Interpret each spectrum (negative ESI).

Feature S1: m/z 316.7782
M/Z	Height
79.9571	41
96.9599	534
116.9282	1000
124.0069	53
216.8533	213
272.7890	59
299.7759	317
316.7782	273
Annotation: Likely inorganic or metal-containing ion. Estimated probability 0.80. The spectrum may be mixed. It comes off at 300 s. Collision energy 30.

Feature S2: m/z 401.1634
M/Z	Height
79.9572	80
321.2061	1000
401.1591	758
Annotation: Neutral losses: SO3 to 321.2061. Candidate ion formulas, none certain: C19H29O7S- 0.12. It comes off at 302 s. Collision energy 30.

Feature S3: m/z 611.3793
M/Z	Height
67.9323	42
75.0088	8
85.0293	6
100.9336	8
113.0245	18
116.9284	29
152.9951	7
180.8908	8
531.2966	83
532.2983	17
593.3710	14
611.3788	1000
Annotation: Low-mass fragments fit 113.0245 C5H5O3-, 85.0293 C4H5O2-, 75.0088 C2H3O3-. Possible markers: 113.0245 (hexuronic acid or hexose fragment). It comes off at 304 s. Collision energy 30.

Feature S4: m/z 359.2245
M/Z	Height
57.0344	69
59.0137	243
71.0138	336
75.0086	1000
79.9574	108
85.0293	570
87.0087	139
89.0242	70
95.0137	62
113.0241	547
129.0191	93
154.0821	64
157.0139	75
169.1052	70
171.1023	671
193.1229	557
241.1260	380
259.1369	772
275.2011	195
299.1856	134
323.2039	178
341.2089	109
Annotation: C19H33O6-; most likely C18H32O4 as [M+HCOO]-. No structure assigned. The selected precursor is its M+2 isotope peak. Estimated probability 0.81. The spectrum may be mixed. It comes off at 307 s. Collision energy 30.

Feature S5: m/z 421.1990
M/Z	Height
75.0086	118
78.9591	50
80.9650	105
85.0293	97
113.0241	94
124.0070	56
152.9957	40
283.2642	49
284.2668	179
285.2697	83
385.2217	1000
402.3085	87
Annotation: C20H34ClO7-; most likely C20H34O7 as [M+Cl]-. No structure assigned. Another ion of the same compound would help confirm this. Estimated probability 0.90. It comes off at 308 s. Collision energy 30.
Fragment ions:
385.2217 C20H33O7-
152.9957 C4H6ClO4-
113.0241 C5H5O3-
85.0293 C4H5O2-
78.9591 CClO2-
75.0086 C2H3O3-

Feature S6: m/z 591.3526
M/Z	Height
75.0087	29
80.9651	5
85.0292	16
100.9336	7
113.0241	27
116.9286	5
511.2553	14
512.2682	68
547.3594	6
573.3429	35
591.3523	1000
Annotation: Best ion formula, uncertain: C33H51O9-. Another ion of the same compound would help confirm this. Estimated probability 0.79. It comes off at 308 s. Collision energy 30.
Fragment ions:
591.3523 precursor
573.3429 C33H49O8-
113.0241 C5H5O3-
85.0292 C4H5O2-
75.0087 C2H3O3-

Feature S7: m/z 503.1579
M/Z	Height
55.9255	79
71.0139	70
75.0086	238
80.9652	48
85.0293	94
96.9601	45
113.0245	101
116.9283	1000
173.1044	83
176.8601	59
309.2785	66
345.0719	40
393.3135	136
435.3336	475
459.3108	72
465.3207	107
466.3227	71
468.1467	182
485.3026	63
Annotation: Low-mass fragments fit 173.1044 C6H13N4O2-, 113.0245 C5H5O3-, 85.0293 C4H5O2-, 75.0086 C2H3O3-, 71.0139 C3H3O2-. The spectrum may be mixed. It comes off at 309 s. Collision energy 30.

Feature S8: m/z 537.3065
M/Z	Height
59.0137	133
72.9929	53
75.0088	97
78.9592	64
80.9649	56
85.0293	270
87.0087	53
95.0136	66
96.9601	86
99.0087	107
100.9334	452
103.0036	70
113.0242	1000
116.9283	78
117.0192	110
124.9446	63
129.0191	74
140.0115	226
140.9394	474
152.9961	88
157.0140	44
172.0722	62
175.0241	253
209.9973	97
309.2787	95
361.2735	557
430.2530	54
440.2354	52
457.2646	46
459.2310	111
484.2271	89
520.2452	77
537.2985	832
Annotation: Low-mass fragments fit 172.0722 C6H10N3O3-, 129.0191 C5H5O4-, 117.0192 C4H5O4-, 113.0242 C5H5O3-, 103.0036 C3H3O4-, 99.0087 C4H3O3-, 95.0136 C5H3O2-, 87.0087 C3H3O3-, 85.0293 C4H5O2-, 75.0088 C2H3O3-, 72.9929 C2HO3-, 59.0137 C2H3O2-. Possible markers: 113.0242 (hexuronic acid or hexose fragment). It comes off at 316 s. Collision energy 30.

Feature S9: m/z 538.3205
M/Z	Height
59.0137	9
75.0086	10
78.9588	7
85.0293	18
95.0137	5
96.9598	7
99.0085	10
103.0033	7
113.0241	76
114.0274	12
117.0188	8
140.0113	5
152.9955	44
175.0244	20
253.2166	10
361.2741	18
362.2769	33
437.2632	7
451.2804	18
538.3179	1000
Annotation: Low-mass fragments fit 117.0188 C4H5O4-, 113.0241 C5H5O3-, 103.0033 C3H3O4-, 99.0085 C4H3O3-, 95.0137 C5H3O2-, 85.0293 C4H5O2-, 75.0086 C2H3O3-, 59.0137 C2H3O2-. Possible markers: 113.0241 (hexuronic acid or hexose fragment). It comes off at 318 s. Collision energy 30.

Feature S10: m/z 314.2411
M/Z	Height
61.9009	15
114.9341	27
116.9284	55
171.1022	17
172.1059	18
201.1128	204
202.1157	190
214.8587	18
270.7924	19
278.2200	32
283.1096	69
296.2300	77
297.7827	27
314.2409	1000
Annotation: The ion is C18H33O4-. The selected precursor is its M+1 isotope peak. It comes off at 319 s. Collision energy 30.

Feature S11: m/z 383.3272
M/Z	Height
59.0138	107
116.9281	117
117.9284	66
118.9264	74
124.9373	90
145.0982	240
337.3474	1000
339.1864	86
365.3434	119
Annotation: Low-mass fragments fit 145.0982 C6H13N2O2-, 59.0138 C2H3O2-. The spectrum may be mixed. It comes off at 322 s. Collision energy 30.

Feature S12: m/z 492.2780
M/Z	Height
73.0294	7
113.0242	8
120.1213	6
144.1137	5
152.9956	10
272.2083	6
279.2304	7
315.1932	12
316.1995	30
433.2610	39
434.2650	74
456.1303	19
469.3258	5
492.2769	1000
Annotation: Low-mass fragments fit 144.1137 C6H14N3O-, 113.0242 C5H5O3-, 73.0294 C3H5O2-. It comes off at 324 s. Collision energy 30.

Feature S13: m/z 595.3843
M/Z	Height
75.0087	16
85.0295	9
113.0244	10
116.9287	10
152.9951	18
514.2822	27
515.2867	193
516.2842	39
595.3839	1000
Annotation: Best ion formula, uncertain: C33H55O9-. Another ion of the same compound would help confirm this. It comes off at 326 s. Collision energy 30.

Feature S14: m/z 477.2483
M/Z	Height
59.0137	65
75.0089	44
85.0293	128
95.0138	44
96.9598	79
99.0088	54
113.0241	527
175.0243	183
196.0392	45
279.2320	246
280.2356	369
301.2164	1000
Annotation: Best ion formula, uncertain: C26H37O8-. Estimated probability 0.51. It comes off at 327 s. Collision energy 30.
Fragment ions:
301.2164 C20H29O2-
279.2320 C18H31O2-
175.0243 C6H7O6-
113.0241 C5H5O3-
99.0088 C4H3O3-
95.0138 C5H3O2-
85.0293 C4H5O2-
75.0089 C2H3O3-
59.0137 C2H3O2-

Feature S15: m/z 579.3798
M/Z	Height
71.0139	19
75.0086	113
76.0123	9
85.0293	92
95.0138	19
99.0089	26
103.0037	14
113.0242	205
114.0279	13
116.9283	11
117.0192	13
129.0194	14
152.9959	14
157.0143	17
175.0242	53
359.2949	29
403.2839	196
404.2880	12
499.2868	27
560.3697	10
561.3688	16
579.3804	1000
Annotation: C33H53O8-; most likely C33H54O8 as [M-H]-. No structure assigned. The selected precursor is its M+2 isotope peak. Estimated probability 0.78. It comes off at 331 s. Collision energy 30.

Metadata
Organism or sample type: Mus musculus
Mass spectrometer: Thermo Orbitrap Exploris 120
Sample metadata: time: 8 weeks; extract: 80% methanol-water; strain: C57BL/6J; dose: 12 mg/kg; treatment: sodium fluoride (gavage); material: ileal contents
Data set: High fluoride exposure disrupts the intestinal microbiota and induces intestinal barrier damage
